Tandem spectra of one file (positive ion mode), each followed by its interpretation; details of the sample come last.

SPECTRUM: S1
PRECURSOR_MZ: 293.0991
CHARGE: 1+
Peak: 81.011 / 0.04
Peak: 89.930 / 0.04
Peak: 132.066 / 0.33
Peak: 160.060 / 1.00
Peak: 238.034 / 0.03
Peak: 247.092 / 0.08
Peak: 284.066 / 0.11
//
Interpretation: Best ion formula, uncertain: C10H17N2O8+. This spectrum alone may not be enough to confirm it. It comes off at 471 s.
Candidates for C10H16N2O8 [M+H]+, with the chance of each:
0.48 EDTA, O=C(O)CN(CCN(CC(=O)O)CC(=O)O)CC(=O)O
0.52 none of these
Annotated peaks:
247.092 C9H15N2O6+ (loss of CH2O2)
160.060 C6H10NO4+
132.066 C5H10NO3+

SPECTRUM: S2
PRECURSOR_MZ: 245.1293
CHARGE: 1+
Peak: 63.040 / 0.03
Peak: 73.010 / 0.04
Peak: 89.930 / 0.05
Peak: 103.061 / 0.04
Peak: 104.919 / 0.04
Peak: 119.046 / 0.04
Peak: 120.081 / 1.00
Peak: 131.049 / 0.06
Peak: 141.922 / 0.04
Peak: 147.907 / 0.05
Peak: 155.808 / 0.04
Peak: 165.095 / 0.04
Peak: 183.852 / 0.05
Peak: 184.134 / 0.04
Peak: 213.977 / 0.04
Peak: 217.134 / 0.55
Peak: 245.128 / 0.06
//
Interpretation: The ion is C14H17N2O2+. This scan alone may not settle the call. It comes off at 492 s.
Annotated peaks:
245.128 C14H17N2O2+ precursor
217.134 C13H17N2O+ (loss of CO)
131.049 C9H7O+
120.081 C8H10N+

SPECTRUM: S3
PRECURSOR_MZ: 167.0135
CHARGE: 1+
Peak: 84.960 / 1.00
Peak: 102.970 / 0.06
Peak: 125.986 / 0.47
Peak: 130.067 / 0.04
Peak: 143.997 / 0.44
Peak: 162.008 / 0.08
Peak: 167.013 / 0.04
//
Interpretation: Reads as inorganic or metal-containing ion. It comes off at 521 s.

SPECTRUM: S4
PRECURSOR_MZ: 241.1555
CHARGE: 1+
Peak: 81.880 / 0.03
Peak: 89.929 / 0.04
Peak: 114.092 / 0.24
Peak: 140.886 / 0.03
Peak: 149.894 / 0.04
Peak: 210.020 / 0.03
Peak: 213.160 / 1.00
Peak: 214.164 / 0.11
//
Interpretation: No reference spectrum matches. Formula candidates: C12H21N2O3+ 0.41. Mass differences fit CO to 213.160. It comes off at 542 s.

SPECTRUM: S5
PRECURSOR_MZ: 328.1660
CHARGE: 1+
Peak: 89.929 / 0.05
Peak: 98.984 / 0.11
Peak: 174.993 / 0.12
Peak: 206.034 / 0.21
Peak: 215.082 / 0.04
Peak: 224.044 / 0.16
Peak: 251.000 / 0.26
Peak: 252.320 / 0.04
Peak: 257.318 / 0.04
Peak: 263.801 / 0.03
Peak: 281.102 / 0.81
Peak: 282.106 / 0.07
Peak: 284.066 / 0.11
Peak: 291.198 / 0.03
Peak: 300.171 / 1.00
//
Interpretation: Best ion formula, uncertain: C18H22N3O3+. It comes off at 584 s.

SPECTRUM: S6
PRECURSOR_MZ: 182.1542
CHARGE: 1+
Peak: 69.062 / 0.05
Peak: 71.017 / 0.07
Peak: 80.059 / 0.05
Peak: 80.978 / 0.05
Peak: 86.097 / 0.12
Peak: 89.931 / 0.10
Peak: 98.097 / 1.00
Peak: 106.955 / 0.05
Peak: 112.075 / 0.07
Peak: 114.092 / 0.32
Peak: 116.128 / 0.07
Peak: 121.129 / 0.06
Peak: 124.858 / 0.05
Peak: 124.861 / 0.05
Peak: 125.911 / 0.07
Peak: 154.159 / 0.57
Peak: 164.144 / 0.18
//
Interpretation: Likely formula C11H19NO ([M+H]+, ion C11H20NO+). It comes off at 610 s.
Annotated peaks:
164.144 C11H18N+ (loss of H2O)
154.159 C10H20N+ (loss of CO)
114.092 C6H12NO+ (loss of C5H8)
112.075 C6H10NO+ (loss of C5H10)
98.097 C6H12N+ (loss of C5H8O)
86.097 C5H12N+ (loss of C6H8O)

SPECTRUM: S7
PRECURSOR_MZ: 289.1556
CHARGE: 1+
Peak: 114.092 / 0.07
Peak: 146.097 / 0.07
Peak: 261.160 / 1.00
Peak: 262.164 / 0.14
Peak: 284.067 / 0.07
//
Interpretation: Best ion formula, uncertain: C16H21N2O3+. It comes off at 753 s.
Annotated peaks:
261.160 C15H21N2O2+ (loss of CO)
146.097 C10H12N+
114.092 C6H12NO+

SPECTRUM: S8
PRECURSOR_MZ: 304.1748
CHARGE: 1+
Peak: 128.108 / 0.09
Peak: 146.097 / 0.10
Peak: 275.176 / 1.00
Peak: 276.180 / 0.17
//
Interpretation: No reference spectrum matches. Formula: undetermined. It comes off at 858 s.

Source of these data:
Source given for the study: Actinobacteria
Preparation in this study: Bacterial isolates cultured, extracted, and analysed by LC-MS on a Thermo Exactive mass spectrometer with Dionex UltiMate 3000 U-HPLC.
Dataset: Awakening ancient polar Actinobacteria: diversity, evolution and specialized metabolite potential
Repository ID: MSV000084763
